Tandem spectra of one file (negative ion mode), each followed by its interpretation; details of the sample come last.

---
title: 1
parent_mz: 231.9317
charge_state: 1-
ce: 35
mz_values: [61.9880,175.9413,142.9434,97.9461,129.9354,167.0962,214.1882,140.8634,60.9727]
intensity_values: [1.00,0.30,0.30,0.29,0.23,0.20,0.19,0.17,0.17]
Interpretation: Reads as inorganic or metal-containing ion. tR 6.3 min.

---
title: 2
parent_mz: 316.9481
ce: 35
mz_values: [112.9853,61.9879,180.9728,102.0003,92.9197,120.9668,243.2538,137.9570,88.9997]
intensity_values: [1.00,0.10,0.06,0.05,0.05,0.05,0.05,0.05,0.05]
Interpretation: Reads as inorganic or metal-containing ion. tR 6.3 min.

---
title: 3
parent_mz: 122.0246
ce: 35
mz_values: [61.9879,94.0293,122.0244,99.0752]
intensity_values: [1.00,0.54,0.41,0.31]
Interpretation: Best ion formula, uncertain: C6H4NO2-. This scan alone may not settle the call. Much of the strong signal is not assigned to this ion. tR 6.3 min.

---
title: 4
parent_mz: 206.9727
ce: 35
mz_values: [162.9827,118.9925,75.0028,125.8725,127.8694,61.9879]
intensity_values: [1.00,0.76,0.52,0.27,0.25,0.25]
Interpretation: Reads as inorganic or metal-containing ion. This scan alone may not settle the call. tR 6.3 min.

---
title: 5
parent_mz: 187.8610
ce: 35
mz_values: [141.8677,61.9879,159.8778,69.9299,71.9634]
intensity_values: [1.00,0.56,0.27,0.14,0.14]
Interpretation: Reads as inorganic or metal-containing ion. tR 6.3 min.

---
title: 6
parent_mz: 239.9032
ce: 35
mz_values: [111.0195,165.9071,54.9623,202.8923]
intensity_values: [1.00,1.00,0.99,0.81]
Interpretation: Reads as inorganic or metal-containing ion. tR 6.3 min.

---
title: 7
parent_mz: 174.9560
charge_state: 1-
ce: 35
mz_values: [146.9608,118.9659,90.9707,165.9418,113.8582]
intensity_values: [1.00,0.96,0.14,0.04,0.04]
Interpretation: Reads as calcium adduct ion (CaC3H3O6-). tR 6.3 min.

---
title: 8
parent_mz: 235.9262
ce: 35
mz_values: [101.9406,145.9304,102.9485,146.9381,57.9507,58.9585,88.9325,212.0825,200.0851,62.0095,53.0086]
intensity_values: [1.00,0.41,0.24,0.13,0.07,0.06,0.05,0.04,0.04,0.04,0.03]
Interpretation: Reads as inorganic or metal-containing ion. tR 6.3 min.

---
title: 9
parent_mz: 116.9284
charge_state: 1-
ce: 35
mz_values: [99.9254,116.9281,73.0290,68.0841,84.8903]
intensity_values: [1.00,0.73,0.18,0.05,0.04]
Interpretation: Reads as inorganic or metal-containing ion. tR 6.3 min.

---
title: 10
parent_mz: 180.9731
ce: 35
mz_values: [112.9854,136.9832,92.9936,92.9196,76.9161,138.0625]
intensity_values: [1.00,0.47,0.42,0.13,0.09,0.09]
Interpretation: Likely Trifluoroacetic acid, O=C(O)C(F)(F)F (C2HF3O2, [M-H+HCOONa]-). Another ion of the same compound would help confirm this. tR 6.3 min.
Peak formulas, by exact mass: m/z 136.9832 C2HF3NaO2- (CO2 lost); m/z 112.9854 C2F3O2- (CHNaO2 lost)

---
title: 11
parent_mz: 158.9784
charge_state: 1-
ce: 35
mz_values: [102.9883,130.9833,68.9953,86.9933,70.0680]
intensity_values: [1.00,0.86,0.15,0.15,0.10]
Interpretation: Reads as magnesium adduct ion (MgC3H3O6-). tR 6.3 min.

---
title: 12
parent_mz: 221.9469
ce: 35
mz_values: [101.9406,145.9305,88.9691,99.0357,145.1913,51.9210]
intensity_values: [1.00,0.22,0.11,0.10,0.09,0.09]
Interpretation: Reads as inorganic or metal-containing ion. tR 6.3 min.

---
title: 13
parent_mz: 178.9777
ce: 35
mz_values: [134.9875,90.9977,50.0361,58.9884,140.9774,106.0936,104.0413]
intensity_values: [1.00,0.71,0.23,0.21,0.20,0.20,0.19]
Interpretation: Reads as inorganic or metal-containing ion. This scan alone may not settle the call. tR 6.3 min.

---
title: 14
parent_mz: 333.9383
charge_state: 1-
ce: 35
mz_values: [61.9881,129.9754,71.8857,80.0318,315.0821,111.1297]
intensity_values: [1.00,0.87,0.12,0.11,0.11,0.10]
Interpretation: Reads as salt cluster ion (C4NO7F6Na2-). This scan alone may not settle the call. tR 6.3 min.

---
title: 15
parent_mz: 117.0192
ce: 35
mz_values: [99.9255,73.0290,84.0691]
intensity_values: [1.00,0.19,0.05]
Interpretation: The ion is C4H5O4-. This scan alone may not settle the call. The spectrum may be mixed. tR 6.4 min.

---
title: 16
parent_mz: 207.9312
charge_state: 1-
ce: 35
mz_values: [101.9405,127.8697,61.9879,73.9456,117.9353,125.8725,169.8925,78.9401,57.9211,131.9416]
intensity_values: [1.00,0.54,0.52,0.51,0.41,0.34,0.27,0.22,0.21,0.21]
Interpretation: Reads as inorganic or metal-containing ion. tR 6.4 min.

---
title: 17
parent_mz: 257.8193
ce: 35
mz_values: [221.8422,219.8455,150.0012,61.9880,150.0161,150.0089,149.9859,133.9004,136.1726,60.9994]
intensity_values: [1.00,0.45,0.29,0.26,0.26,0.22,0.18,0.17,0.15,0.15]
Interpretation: Reads as inorganic or metal-containing ion. tR 6.4 min.

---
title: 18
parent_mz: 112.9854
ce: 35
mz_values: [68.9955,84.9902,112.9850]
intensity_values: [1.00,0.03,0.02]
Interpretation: [M-H]- of C2HF3O2; best candidate, uncertain: Trifluoroacetic acid, O=C(O)C(F)(F)F. tR 6.4 min.
Structure candidates for C2HF3O2 [M-H]-, most likely first: Trifluoroacetic acid, O=C(O)C(F)(F)F (0.65); other (0.35)
Peak formulas, by exact mass: m/z 112.9850 C2F3O2- (precursor); m/z 68.9955 CF3- (CO2 lost)

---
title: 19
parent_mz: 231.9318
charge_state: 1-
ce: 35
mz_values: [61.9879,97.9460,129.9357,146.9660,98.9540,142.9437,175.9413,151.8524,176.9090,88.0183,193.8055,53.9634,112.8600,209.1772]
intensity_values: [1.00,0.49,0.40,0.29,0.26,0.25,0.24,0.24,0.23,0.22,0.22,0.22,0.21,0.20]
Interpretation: Reads as inorganic or metal-containing ion. tR 6.4 min.

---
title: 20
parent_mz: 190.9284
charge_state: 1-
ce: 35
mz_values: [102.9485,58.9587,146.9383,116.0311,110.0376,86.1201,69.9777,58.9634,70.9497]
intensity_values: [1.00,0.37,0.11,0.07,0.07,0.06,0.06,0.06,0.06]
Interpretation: Reads as inorganic or metal-containing ion. tR 6.4 min.

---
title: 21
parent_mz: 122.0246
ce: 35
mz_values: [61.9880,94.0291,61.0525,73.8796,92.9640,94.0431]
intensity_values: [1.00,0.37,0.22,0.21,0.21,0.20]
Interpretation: Best ion formula, uncertain: C6H4NO2-. This scan alone may not settle the call. Much of the strong signal is not assigned to this ion. tR 6.4 min.

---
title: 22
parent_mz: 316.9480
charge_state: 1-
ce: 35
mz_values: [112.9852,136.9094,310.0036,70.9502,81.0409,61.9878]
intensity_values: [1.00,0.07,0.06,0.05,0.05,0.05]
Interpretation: Reads as inorganic or metal-containing ion. tR 6.4 min.

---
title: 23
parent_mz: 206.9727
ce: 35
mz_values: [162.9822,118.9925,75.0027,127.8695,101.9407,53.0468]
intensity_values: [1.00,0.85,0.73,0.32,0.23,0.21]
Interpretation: Reads as inorganic or metal-containing ion. This scan alone may not settle the call. tR 6.4 min.

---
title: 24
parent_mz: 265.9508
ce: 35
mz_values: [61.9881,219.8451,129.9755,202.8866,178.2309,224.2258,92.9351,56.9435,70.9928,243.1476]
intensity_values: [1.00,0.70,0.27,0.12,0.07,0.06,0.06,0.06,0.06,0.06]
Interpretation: Reads as salt cluster ion (C3H3NO9Na3-). tR 6.4 min.

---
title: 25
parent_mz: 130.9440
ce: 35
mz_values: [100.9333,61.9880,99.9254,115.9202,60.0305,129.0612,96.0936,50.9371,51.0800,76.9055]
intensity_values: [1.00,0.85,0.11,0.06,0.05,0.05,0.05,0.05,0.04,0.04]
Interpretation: Reads as inorganic or metal-containing ion. The spectrum may be mixed. tR 6.4 min.

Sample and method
Species: Vibrio cholerae
Mass spectrometer: Thermo Fusion Orbitrap
Material: bacterial cells
Method: rp neg
Strain: N16961 background
Sample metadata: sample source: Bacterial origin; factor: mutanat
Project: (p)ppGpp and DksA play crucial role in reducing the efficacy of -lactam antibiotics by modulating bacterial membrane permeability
